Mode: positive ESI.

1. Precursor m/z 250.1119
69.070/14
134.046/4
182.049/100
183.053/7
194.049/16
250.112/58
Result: Tentatively N-(3-methylbut-2-enyl)-2-methylsulfanyl-7H-purin-6-amine, CSc1nc(NCC=C(C)C)c2[nH]cnc2n1 (C11H15N5S, [M+H]+). Estimated probability 0.62. Observed at 3.6 min.
Ranked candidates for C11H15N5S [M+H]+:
N-(3-methylbut-2-enyl)-2-methylsulfanyl-7H-purin-6-amine, CSc1nc(NCC=C(C)C)c2[nH]cnc2n1: 62%
other: 38%
Peak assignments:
69.070: C5H9+ (C6H7N5S lost)
182.049: C6H8N5S+ (C5H8 lost)
194.049: C7H8N5S+ (C4H8 lost)
250.112: C11H16N5S+ precursor

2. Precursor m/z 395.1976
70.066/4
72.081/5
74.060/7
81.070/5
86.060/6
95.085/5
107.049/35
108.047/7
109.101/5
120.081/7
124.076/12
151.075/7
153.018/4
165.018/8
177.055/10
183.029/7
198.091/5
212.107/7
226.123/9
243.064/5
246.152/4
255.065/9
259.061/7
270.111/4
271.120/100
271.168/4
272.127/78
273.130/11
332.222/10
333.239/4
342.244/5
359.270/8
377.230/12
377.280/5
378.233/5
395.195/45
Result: Best ion formula, uncertain: C23H27N2O4+. Estimated probability 0.81. Observed at 3.7 min.
Peak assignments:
70.066: C4H8N+
72.081: C4H10N+
74.060: C3H8NO+
81.070: C6H9+
86.060: C4H8NO+
95.085: C7H11+
107.049: C7H7O+
109.101: C8H13+
124.076: C7H10NO+
151.075: C9H11O2+
165.018: C8H5O4+
177.055: C10H9O3+
198.091: C13H12NO+ (C10H15NO3 lost)
212.107: C14H14NO+ (C9H13NO3 lost)
226.123: C15H16NO+ (C8H11NO3 lost)
243.064: C14H11O4+ (C9H16N2 lost)
255.065: C15H11O4+ (C8H16N2 lost)
270.111: C16H16NO3+ (C7H11NO lost)
271.120: C16H17NO3+•
271.168: C18H23O2+ (C5H4N2O2 lost)
272.127: C16H18NO3+ (C7H9NO lost)
395.195: C23H27N2O4+ precursor

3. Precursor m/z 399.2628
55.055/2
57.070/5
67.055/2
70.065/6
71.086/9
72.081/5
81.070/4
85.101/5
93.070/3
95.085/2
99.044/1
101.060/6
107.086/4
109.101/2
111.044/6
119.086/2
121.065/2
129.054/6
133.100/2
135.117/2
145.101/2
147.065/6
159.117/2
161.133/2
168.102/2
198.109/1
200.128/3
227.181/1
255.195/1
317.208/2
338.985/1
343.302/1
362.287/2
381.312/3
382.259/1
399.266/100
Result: By mass alone: 161.133 C12H17+, 159.117 C12H15+, 145.101 C11H13+, 135.117 C10H15+, 133.100 C10H13+, 119.086 C9H11+, 109.101 C8H13+, 107.086 C8H11+, 95.085 C7H11+, 93.070 C7H9+, 85.101 C6H13+, 81.070 C6H9+, 72.081 C4H10N+, 71.086 C5H11+, 70.065 C4H8N+, 67.055 C5H7+, 57.070 C4H9+, 55.055 C4H7+. Possible markers: 70.065 (proline immonium). Tentative formulas, best first: C24H35N2O3+ (90% of fragment height). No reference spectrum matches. Observed at 3.7 min.

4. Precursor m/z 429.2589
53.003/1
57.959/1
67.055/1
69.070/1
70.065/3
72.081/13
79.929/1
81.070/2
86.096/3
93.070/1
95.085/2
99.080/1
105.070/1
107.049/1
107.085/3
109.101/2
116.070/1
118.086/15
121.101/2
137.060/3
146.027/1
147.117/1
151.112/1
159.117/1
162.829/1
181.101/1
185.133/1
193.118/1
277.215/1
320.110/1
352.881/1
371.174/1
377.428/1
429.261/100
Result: By mass alone: 159.117 C12H15+, 151.112 C10H15O+, 147.117 C11H15+, 121.101 C9H13+, 118.086 C5H12NO2+, 116.070 C5H10NO2+, 109.101 C8H13+, 107.085 C8H11+, 105.070 C8H9+, 95.085 C7H11+, 93.070 C7H9+, 86.096 C5H12N+, 81.070 C6H9+, 72.081 C4H10N+, 70.065 C4H8N+, 69.070 C5H9+, 67.055 C5H7+. Possible markers: 86.096 (leucine or isoleucine immonium), 70.065 (proline immonium). Tentative formulas, best first: C21H37N2O7+ (100% of fragment height). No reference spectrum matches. Observed at 3.6 min.

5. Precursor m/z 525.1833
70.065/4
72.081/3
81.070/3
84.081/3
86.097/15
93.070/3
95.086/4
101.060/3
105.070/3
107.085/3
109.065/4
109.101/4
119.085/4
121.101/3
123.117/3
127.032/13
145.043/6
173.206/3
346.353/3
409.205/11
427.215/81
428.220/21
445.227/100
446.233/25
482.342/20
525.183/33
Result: Precursor loses SO3 to 445.227. By mass alone: 86.097 C5H12N+. Possible markers: 86.097 (leucine or isoleucine immonium). No confident formula. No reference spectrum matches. Observed at 3.6 min.

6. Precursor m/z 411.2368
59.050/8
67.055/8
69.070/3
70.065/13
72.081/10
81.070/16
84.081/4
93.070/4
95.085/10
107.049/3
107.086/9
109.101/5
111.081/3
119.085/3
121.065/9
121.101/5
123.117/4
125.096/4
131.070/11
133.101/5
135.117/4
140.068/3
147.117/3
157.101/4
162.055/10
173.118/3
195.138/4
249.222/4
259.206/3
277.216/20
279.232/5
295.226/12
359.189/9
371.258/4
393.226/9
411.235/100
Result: Precursor loses H2O to 393.226. By mass alone: 173.118 C9H17O3+, 157.101 C12H13+, 147.117 C11H15+, 135.117 C10H15+, 133.101 C10H13+, 123.117 C9H15+, 121.101 C9H13+, 119.085 C9H11+, 111.081 C7H11O+, 109.101 C8H13+, 107.086 C8H11+, 107.049 C7H7O+, 95.085 C7H11+, 93.070 C7H9+, 84.081 C5H10N+, 81.070 C6H9+, 72.081 C4H10N+, 70.065 C4H8N+, 69.070 C5H9+, 67.055 C5H7+, 59.050 C3H7O+. Possible markers: 84.081 (lysine or pipecolate immonium), 70.065 (proline immonium). Tentative formulas, best first: C23H31N4O3+ (95% of fragment height). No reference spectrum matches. Observed at 3.6 min.

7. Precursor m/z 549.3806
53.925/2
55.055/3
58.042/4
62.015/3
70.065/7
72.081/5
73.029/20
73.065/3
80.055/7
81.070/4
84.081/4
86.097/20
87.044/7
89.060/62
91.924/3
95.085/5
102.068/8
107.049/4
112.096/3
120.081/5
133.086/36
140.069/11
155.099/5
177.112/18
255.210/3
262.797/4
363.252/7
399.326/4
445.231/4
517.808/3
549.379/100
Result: By mass alone: 107.049 C7H7O+, 95.085 C7H11+, 89.060 C4H9O2+, 87.044 C4H7O2+, 86.097 C5H12N+, 84.081 C5H10N+, 81.070 C6H9+, 73.029 C3H5O2+, 72.081 C4H10N+, 70.065 C4H8N+. Possible markers: 89.060 (polyethylene glycol unit), 86.097 (leucine or isoleucine immonium). No confident formula. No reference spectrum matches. Observed at 3.6 min.

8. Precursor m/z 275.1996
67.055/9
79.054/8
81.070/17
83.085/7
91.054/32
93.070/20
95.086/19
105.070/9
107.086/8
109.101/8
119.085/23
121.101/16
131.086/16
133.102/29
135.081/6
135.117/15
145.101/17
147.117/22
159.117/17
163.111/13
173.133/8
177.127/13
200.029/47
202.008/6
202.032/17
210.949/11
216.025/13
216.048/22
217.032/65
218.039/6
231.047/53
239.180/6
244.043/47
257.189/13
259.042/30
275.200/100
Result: Composition C18H27O2+; not identified further. Estimated probability 0.99. Observed at 3.7 min.
Peak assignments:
67.055: C5H7+
79.054: C6H7+ (C12H20O2 lost)
81.070: C6H9+ (C12H18O2 lost)
83.085: C6H11+ (C12H16O2 lost)
91.054: C7H7+ (C11H20O2 lost)
93.070: C7H9+ (C11H18O2 lost)
95.086: C7H11+ (C11H16O2 lost)
105.070: C8H9+ (C10H18O2 lost)
107.086: C8H11+ (C10H16O2 lost)
109.101: C8H13+ (C10H14O2 lost)
119.085: C9H11+ (C9H16O2 lost)
121.101: C9H13+ (C9H14O2 lost)
131.086: C10H11+ (C8H16O2 lost)
133.102: C10H13+ (C8H14O2 lost)
135.081: C9H11O+ (C9H16O lost)
135.117: C10H15+ (C8H12O2 lost)
145.101: C11H13+ (C7H14O2 lost)
147.117: C11H15+ (C7H12O2 lost)
159.117: C12H15+ (C6H12O2 lost)
163.111: C11H15O+ (C7H12O lost)
173.133: C13H17+ (C5H10O2 lost)
177.127: C12H17O+ (C6H10O lost)
239.180: C18H23+ (2 H2O lost)
257.189: C18H25O+ (H2O lost)
275.200: C18H27O2+ precursor

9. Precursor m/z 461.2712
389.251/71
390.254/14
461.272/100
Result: Tentatively CCCCCCOCCOCCOCCOCCOCCOCCOCCC(=O)O or a related isomer (C21H42O9, [M+Na]+). Estimated probability 0.51. Observed at 3.7 min.
Ranked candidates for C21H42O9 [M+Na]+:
CCCCCCOCCOCCOCCOCCOCCOCCOCCC(=O)O: 38%
CC(O)COC(C)COC(C)COC(C)COC(C)COC(C)COCCC(=O)O: 17%
CC(O)COC(C)COC(C)COC(C)COC(C)COC(C)COC(C)C(=O)O (in silico): 3%
other: 42%

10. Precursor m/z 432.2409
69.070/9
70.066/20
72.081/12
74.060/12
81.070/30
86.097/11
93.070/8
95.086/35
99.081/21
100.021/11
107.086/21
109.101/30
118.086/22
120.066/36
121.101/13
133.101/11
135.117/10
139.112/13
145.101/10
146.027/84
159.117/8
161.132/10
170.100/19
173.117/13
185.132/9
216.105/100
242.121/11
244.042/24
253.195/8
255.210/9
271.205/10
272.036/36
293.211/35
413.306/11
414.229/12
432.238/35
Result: C21H38NO6S+; most likely C21H37NO6S as [M+H]+. No structure assigned. Estimated probability 0.72. Observed at 3.6 min.
Peak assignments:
69.070: C5H9+
70.066: C4H8N+
72.081: C4H10N+
74.060: C3H8NO+
81.070: C6H9+
86.097: C5H12N+
93.070: C7H9+
95.086: C7H11+
99.081: C6H11O+
100.021: C4H6NS+
107.086: C8H11+
109.101: C8H13+
118.086: C5H12NO2+
121.101: C9H13+
133.101: C10H13+
135.117: C10H15+
139.112: C9H15O+
145.101: C11H13+
146.027: C5H8NO2S+
159.117: C12H15+
161.132: C12H17+
170.100: C9H16NS+
173.117: C9H17O3+
185.132: C14H17+
216.105: C10H18NO2S+
242.121: C12H20NO2S+ (C9H18O4 lost)
253.195: C19H25+ (C2H13NO6S lost)
255.210: C19H27+ (C2H11NO6S lost)
271.205: C19H27O+ (C2H11NO5S lost)
293.211: C18H29O3+ (C3H9NO3S lost)
414.229: C21H36NO5S+ (H2O lost)
432.238: C21H38NO6S+ precursor

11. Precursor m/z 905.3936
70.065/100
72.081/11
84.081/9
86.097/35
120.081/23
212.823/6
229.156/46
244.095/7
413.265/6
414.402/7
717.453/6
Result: By mass alone: 86.097 C5H12N+, 84.081 C5H10N+, 72.081 C4H10N+, 70.065 C4H8N+. Possible markers: 86.097 (leucine or isoleucine immonium), 70.065 (proline immonium). No confident formula. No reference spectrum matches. Observed at 3.7 min.

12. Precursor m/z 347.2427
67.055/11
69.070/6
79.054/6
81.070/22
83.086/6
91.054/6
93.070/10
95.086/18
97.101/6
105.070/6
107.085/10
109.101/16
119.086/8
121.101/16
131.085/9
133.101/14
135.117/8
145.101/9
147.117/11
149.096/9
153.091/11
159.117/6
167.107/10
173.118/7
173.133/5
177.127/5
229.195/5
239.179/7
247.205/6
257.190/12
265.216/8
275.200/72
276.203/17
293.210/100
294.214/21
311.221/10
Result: C18H35O6+; most likely C18H34O6 as [M+H]+. No structure assigned. Estimated probability 1.00. Observed at 3.7 min.
Ranked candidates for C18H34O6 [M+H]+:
Phloionic acid, O=C(O)CCCCCCCC(O)C(O)CCCCCCCC(=O)O: 30%
other: 70%
Peak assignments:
67.055: C5H7+
69.070: C5H9+
79.054: C6H7+
81.070: C6H9+
83.086: C6H11+
91.054: C7H7+
93.070: C7H9+
95.086: C7H11+
97.101: C7H13+
105.070: C8H9+
107.085: C8H11+
109.101: C8H13+
119.086: C9H11+
121.101: C9H13+
131.085: C10H11+
133.101: C10H13+
135.117: C10H15+
145.101: C11H13+
147.117: C11H15+
149.096: C10H13O+ (C8H22O5 lost)
153.091: C9H13O2+ (C9H22O4 lost)
159.117: C12H15+ (C6H20O6 lost)
167.107: C10H15O2+ (C8H20O4 lost)
173.118: C9H17O3+ (C9H18O3 lost)
173.133: C13H17+ (C5H18O6 lost)
177.127: C12H17O+ (C6H18O5 lost)
229.195: C17H25+ (CH10O6 lost)
247.205: C17H27O+ (CH8O5 lost)
257.190: C18H25O+ (H10O5 lost)
265.216: C17H29O2+ (CH6O4 lost)
275.200: C18H27O2+ (H8O4 lost)
293.210: C18H29O3+ (3 H2O lost)
311.221: C18H31O4+ (2 H2O lost)

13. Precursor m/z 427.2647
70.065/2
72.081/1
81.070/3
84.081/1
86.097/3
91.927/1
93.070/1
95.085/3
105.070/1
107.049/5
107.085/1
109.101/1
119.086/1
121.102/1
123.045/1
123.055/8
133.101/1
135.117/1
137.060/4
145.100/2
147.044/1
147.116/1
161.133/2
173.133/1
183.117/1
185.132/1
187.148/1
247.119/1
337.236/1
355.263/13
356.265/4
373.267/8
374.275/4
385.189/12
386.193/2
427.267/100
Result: By mass alone: 173.133 C13H17+, 161.133 C12H17+, 147.116 C11H15+, 145.100 C11H13+, 135.117 C10H15+, 133.101 C10H13+, 123.045 C7H7O2+, 121.102 C9H13+, 119.086 C9H11+, 109.101 C8H13+, 107.085 C8H11+, 105.070 C8H9+, 95.085 C7H11+, 93.070 C7H9+, 86.097 C5H12N+, 84.081 C5H10N+, 81.070 C6H9+, 72.081 C4H10N+, 70.065 C4H8N+. Possible markers: 86.097 (leucine or isoleucine immonium). No confident formula. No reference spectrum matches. Observed at 3.7 min.

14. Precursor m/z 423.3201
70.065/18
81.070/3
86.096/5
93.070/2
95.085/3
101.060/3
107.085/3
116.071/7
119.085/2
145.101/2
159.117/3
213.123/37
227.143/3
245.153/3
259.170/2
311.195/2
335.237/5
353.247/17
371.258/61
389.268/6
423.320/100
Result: By mass alone: 159.117 C12H15+, 116.071 C5H10NO2+, 95.085 C7H11+, 86.096 C5H12N+, 70.065 C4H8N+. Possible markers: 70.065 (proline immonium). Tentative formulas, best first: C24H43N2O4+ (62% of fragment height). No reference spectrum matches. Observed at 3.6 min.

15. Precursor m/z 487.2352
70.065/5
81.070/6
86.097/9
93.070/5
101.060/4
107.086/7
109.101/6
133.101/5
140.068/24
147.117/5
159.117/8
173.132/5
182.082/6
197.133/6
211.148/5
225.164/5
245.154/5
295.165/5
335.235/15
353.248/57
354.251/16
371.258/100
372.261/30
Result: Best ion formula, uncertain: C24H39O8S+. This scan alone may not settle the call. Observed at 3.6 min.

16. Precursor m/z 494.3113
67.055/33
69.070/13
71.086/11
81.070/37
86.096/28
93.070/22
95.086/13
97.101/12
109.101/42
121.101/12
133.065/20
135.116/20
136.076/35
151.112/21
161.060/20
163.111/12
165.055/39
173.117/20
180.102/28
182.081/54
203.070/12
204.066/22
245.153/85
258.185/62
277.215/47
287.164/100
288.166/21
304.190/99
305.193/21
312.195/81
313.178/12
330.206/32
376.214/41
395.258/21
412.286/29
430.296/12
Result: C27H44NO7+; most likely C27H43NO7 as [M+H]+. No structure assigned. Estimated probability 0.87. Observed at 3.6 min.
Peak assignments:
67.055: C5H7+
69.070: C5H9+
71.086: C5H11+
81.070: C6H9+
86.096: C5H12N+
93.070: C7H9+
95.086: C7H11+
97.101: C7H13+
109.101: C8H13+
121.101: C9H13+
133.065: C9H9O+
135.116: C10H15+
136.076: C8H10NO+
151.112: C10H15O+
161.060: C10H9O2+
163.111: C11H15O+
165.055: C9H9O3+
173.117: C9H17O3+
180.102: C10H14NO2+
182.081: C9H12NO3+
203.070: C12H11O3+
204.066: C11H10NO3+
245.153: C16H21O2+
258.185: C17H24NO+
277.215: C18H29O2+
287.164: C18H23O3+
304.190: C18H26NO3+ (C9H18O4 lost)
312.195: C17H28O5+•
330.206: C20H28NO3+ (C7H16O4 lost)
395.258: C26H35O3+ (CH9NO4 lost)
412.286: C26H38NO3+ (CH6O4 lost)
430.296: C26H40NO4+ (CH2O2 + H2O lost)

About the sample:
Species: Mus musculus
Mass spectrometer: Q Exactive
Strain: C57BL/6N
Method: C18 UHPLC, Q Exactive, positive mode
Material: feces
Title: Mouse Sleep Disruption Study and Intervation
Tags: Sleep Disruption
